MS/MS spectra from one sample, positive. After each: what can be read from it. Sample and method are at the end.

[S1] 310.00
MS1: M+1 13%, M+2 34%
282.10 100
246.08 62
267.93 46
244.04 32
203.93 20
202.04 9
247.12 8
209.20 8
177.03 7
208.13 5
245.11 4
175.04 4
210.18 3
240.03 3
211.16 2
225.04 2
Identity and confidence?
Reads as inorganic or metal-containing ion. A better scan would help confirm this. Estimated probability 0.78. Eluted at 1.9 min. Energy setting: 35.

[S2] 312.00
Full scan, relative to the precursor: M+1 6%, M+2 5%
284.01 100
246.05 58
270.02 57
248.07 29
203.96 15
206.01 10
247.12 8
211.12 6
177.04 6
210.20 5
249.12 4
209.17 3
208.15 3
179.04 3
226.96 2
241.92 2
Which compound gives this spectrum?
Reads as inorganic or metal-containing ion. A better scan would help confirm this. Estimated probability 0.78. Eluted at 1.9 min. Energy setting: 35.

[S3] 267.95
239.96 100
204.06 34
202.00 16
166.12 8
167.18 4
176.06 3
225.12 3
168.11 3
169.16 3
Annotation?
Reads as inorganic or metal-containing ion. A better scan would help confirm this. Estimated probability 0.78. Eluted at 1.9 min. Energy setting: 35.

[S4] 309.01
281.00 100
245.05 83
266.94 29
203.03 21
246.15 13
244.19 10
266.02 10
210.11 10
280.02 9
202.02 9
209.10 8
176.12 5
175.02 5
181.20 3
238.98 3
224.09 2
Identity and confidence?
Reads as siloxane background ion. A better scan would help confirm this. Estimated probability 0.93. Eluted at 1.9 min. Energy setting: 35.

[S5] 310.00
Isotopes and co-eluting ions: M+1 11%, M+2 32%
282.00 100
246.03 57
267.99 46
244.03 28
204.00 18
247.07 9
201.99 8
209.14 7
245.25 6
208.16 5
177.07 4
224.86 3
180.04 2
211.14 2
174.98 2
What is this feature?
Reads as inorganic or metal-containing ion. A better scan would help confirm this. Estimated probability 0.78. Eluted at 1.9 min. Energy setting: 35.

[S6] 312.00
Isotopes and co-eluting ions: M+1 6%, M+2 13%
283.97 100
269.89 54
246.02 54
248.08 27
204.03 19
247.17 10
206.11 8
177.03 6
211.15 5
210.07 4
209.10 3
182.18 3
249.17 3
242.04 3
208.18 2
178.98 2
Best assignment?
Reads as inorganic or metal-containing ion. A better scan would help confirm this. Estimated probability 0.78. Eluted at 1.9 min. Energy setting: 35.

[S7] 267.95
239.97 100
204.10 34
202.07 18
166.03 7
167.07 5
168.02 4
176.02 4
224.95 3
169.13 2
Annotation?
Reads as inorganic or metal-containing ion. A better scan would help confirm this. Estimated probability 0.78. Eluted at 1.9 min. Energy setting: 35.

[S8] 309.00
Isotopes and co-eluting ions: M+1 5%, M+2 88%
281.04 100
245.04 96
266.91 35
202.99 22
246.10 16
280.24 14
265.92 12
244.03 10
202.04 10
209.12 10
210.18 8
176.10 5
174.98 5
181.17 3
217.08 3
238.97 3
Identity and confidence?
Reads as siloxane background ion. A better scan would help confirm this. Estimated probability 0.93. Eluted at 1.9 min. Energy setting: 35.

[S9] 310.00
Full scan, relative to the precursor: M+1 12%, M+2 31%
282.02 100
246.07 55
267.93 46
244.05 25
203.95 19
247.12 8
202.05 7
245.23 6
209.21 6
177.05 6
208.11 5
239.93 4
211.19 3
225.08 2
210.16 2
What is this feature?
Reads as inorganic or metal-containing ion. A better scan would help confirm this. Estimated probability 0.78. Eluted at 1.9 min. Energy setting: 35.

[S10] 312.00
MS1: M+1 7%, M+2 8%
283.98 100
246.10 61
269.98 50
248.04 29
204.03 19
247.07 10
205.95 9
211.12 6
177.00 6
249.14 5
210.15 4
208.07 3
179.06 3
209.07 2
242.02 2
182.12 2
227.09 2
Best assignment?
Reads as inorganic or metal-containing ion. A better scan would help confirm this. Estimated probability 0.78. Eluted at 1.9 min. Energy setting: 35.

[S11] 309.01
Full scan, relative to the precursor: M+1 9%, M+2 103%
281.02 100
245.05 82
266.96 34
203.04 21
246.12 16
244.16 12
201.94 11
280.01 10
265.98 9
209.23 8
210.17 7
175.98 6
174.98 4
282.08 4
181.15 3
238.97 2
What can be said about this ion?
Reads as siloxane background ion. A better scan would help confirm this. Estimated probability 0.93. Eluted at 1.9 min. Energy setting: 35.

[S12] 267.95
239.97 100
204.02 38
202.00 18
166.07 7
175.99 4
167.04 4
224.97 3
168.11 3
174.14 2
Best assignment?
Reads as inorganic or metal-containing ion. A better scan would help confirm this. Estimated probability 0.78. Eluted at 1.9 min. Energy setting: 35.

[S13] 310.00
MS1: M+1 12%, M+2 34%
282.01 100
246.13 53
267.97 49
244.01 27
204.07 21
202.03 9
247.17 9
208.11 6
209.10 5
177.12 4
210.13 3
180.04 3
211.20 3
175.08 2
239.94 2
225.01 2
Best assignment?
Reads as inorganic or metal-containing ion. A better scan would help confirm this. Estimated probability 0.78. Eluted at 1.9 min. Energy setting: 35.

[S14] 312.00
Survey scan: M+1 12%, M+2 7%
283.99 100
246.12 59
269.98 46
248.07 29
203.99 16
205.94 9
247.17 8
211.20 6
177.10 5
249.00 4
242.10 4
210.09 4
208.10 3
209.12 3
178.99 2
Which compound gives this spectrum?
Reads as inorganic or metal-containing ion. A better scan would help confirm this. Estimated probability 0.78. Eluted at 1.9 min. Energy setting: 35.

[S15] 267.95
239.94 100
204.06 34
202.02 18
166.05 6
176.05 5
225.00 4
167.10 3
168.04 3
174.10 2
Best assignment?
Reads as inorganic or metal-containing ion. A better scan would help confirm this. Estimated probability 0.78. Eluted at 1.9 min. Energy setting: 35.

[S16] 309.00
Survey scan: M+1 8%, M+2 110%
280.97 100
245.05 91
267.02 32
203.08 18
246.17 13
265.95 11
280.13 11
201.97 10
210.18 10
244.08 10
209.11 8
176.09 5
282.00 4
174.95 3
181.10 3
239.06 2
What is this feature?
Reads as siloxane background ion. A better scan would help confirm this. Estimated probability 0.93. Eluted at 1.9 min. Energy setting: 35.

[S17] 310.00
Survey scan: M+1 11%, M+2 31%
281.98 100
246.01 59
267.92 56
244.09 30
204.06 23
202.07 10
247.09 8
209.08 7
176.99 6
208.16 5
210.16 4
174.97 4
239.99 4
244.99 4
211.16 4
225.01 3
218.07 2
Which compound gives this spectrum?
Reads as inorganic or metal-containing ion. A better scan would help confirm this. Estimated probability 0.78. Eluted at 2.0 min. Energy setting: 35.

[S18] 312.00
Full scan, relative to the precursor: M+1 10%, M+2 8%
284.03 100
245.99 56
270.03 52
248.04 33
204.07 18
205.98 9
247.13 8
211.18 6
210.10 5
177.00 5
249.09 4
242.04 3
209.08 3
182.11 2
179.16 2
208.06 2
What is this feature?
Reads as inorganic or metal-containing ion. A better scan would help confirm this. Estimated probability 0.78. Eluted at 2.0 min. Energy setting: 35.

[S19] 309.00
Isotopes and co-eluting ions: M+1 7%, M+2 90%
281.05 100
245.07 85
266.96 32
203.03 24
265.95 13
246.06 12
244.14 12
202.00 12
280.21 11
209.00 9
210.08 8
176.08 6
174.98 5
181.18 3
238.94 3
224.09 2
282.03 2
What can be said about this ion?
Reads as siloxane background ion. A better scan would help confirm this. Estimated probability 0.93. Eluted at 2.0 min. Energy setting: 35.

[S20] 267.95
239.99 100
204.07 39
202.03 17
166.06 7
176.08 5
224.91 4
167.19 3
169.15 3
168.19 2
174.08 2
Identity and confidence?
Reads as inorganic or metal-containing ion. A better scan would help confirm this. Estimated probability 0.78. Eluted at 2.0 min. Energy setting: 35.

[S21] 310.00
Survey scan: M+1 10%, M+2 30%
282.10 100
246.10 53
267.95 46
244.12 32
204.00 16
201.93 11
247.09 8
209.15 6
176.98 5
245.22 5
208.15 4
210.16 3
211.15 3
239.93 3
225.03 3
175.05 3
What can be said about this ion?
Reads as inorganic or metal-containing ion. A better scan would help confirm this. Estimated probability 0.78. Eluted at 2.0 min. Energy setting: 35.

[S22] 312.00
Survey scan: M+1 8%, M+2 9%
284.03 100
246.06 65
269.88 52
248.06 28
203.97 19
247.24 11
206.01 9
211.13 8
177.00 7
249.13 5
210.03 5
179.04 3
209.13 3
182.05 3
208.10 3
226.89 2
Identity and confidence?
Reads as inorganic or metal-containing ion. A better scan would help confirm this. Estimated probability 0.78. Eluted at 2.0 min. Energy setting: 35.

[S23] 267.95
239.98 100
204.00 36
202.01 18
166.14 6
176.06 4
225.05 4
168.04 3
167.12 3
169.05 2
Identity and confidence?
Reads as inorganic or metal-containing ion. A better scan would help confirm this. Estimated probability 0.78. Eluted at 2.0 min. Energy setting: 35.

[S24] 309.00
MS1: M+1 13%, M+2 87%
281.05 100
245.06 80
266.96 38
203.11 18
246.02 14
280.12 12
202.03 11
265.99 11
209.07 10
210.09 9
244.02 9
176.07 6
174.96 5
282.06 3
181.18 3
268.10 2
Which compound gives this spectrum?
Reads as siloxane background ion. Estimated probability 0.95. Eluted at 2.0 min. Energy setting: 35.

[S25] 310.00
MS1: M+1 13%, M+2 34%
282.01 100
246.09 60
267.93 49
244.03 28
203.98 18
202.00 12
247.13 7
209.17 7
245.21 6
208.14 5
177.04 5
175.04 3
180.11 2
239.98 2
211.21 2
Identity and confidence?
Reads as inorganic or metal-containing ion. A better scan would help confirm this. Estimated probability 0.78. Eluted at 2.0 min. Energy setting: 35.

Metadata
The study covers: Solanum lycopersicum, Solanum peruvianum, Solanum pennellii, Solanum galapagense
Mass spectrometer: LTQ-FT (Thermo Fisher Scientific)
Sample metadata: cultivar: LA1777; organism: Solanum habrochaites; tissue: fruit
Data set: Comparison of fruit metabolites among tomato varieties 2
